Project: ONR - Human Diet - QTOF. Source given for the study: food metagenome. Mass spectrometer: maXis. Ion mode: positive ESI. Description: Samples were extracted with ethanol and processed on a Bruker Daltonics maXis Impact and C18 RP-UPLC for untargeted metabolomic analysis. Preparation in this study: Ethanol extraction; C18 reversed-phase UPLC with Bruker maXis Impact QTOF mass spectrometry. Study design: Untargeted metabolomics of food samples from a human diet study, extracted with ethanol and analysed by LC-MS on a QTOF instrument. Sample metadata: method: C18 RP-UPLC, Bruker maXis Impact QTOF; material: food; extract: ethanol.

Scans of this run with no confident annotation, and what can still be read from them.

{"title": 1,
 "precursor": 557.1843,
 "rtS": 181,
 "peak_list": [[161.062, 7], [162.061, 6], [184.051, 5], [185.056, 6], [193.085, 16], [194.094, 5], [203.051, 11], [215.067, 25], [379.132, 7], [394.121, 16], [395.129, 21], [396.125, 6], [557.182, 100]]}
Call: [M+Na]+ of C23H34O14; probably COc1cc(C=CCOC2OC(CO)C(O)C(O)C2O)cc(OC)c1OC1OC(CO)C(O)C(O)C1O or a near isomer. Likely class: Organooxygen compounds.
Possible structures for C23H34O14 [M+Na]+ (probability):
  0.42 COc1cc(C=CCOC2OC(CO)C(O)C(O)C2O)cc(OC)c1OC1OC(CO)C(O)C(O)C1O
  0.03 COc1cc(C=CCO)cc(OC)c1OC1OC(CO)C(O)C(OC2OC(CO)C(O)C(O)C2O)C1O (in silico)
  0.55 none of these

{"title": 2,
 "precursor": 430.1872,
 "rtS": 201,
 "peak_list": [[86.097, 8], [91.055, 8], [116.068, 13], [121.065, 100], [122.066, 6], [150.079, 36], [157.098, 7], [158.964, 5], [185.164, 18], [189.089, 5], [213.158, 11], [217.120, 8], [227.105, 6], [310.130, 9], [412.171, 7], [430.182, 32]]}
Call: Small ions: 121.065 C8H9O+, 91.055 C7H7+, 86.097 C5H12N+.

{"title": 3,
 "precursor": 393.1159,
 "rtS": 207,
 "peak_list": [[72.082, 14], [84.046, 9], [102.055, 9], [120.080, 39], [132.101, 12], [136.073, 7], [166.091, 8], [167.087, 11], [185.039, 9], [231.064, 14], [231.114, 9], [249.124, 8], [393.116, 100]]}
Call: Small ions: 132.101 C6H14NO2+, 102.055 C4H8NO2+.

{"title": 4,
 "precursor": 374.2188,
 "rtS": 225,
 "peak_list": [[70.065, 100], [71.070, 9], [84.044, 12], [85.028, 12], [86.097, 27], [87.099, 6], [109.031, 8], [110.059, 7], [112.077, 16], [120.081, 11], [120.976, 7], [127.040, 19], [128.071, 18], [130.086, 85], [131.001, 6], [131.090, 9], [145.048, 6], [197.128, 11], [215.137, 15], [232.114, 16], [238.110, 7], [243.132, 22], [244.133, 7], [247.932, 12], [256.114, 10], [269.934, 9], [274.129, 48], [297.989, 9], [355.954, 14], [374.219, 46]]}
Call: Small ions: 130.086 C6H12NO2+, 128.071 C6H10NO2+, 120.081 C8H10N+, 85.028 C4H5O2+, 84.044 C4H6NO+, 70.065 C4H8N+.

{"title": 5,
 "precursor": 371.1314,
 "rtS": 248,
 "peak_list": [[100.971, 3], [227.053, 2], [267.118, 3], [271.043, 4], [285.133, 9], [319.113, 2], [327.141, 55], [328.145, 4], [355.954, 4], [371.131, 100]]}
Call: Neutral losses: CO2 to 327.141. Likely formula C15H24O9 ([M+Na]+, ion C15H24NaO9+). This scan alone may not settle the call.
Possible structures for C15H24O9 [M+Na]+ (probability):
  0.35 CCC=CCCOC1OC(COC(=O)CC(=O)O)C(O)C(O)C1O
  0.65 none of these

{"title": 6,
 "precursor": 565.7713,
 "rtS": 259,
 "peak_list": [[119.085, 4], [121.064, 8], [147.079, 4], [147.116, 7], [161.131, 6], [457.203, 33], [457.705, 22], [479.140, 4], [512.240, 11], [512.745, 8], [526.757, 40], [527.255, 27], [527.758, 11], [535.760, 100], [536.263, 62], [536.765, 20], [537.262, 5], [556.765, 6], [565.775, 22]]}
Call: Neutral losses: CH2O to 535.760. Small ions: 121.064 C8H9O+.

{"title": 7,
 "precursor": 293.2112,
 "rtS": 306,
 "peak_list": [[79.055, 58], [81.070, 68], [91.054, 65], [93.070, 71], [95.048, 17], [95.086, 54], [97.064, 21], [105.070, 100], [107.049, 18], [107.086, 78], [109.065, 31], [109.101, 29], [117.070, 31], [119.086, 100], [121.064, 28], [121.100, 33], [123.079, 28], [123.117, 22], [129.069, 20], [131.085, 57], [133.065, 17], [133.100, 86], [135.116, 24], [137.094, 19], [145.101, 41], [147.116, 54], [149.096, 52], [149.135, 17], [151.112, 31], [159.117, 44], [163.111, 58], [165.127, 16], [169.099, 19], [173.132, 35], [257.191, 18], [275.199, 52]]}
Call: Neutral losses: H2O to 275.199. Likely formula C18H28O3 ([M+H]+, ion C18H29O3+).

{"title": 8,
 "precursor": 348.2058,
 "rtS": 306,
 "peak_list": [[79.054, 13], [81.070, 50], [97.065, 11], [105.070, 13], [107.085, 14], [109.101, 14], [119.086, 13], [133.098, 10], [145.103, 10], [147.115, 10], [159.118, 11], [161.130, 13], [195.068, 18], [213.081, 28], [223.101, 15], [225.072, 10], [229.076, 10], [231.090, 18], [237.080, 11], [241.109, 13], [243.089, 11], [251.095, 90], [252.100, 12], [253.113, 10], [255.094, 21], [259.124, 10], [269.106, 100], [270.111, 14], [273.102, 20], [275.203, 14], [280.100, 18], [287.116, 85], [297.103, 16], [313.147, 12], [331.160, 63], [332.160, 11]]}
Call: Likely metal adduct ion.

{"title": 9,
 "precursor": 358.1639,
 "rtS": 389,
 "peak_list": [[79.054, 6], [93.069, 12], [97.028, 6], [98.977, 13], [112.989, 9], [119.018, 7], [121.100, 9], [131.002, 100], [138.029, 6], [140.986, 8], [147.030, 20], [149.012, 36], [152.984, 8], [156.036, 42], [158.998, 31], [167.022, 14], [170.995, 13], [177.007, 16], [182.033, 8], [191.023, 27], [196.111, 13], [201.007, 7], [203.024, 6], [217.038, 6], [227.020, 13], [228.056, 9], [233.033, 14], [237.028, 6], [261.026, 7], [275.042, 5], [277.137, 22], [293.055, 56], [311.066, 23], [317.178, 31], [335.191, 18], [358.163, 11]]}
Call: Neutral losses: C6H10O5 to 196.111. Small ions: 97.028 C5H5O2+, 79.054 C6H7+.

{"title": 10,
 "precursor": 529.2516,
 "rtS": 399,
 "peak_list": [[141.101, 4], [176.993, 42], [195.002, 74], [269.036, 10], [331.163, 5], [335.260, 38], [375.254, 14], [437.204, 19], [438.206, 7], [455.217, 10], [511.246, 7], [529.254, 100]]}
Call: A weak lead: LPG 18:3, C24H43O9P, [M+Na]+.

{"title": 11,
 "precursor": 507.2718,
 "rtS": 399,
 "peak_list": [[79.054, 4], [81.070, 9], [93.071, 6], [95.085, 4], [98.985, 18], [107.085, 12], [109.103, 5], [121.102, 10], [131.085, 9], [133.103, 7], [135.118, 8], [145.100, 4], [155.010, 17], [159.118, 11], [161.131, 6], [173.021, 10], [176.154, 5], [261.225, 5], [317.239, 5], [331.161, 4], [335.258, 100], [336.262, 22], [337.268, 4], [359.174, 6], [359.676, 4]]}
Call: A weak lead: LPG 18:3, C24H43O9P, [M+H]+. Another ion of the same compound would help confirm this.

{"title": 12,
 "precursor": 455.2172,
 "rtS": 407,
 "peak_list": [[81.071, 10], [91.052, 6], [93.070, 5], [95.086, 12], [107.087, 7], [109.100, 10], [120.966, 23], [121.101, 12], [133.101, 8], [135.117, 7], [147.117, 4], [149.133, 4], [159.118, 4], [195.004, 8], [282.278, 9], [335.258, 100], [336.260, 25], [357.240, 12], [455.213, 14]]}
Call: Neutral losses: H3PO4 to 357.240. Ion formula C21H37NaO7P+; adduct and structure open.

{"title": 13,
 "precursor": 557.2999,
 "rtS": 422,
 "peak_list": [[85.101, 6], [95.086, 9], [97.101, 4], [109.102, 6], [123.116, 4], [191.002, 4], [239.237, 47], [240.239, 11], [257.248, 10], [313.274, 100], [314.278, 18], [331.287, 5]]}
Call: A weak lead: SQMG 16:0, C25H48O11S, [M+H]+.

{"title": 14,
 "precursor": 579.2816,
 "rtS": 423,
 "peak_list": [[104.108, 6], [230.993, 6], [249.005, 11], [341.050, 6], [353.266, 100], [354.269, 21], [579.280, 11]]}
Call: Likely the lipid SQMG 16:0 (C25H48O11S, [M+Na]+).

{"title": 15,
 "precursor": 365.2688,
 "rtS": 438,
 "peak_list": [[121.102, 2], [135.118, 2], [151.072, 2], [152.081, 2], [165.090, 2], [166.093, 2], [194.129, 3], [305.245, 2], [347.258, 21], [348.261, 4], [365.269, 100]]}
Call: Neutral losses: H2O to 347.258. Likely formula C22H36O4 ([M+H]+, ion C22H37O4+). This scan alone may not settle the call.

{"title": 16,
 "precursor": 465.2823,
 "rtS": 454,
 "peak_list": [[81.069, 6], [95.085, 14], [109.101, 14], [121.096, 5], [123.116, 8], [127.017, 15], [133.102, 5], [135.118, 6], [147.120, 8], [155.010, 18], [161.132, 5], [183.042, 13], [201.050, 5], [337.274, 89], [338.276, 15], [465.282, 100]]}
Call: Small ions: 161.132 C12H17+, 123.116 C9H15+, 109.101 C8H13+.
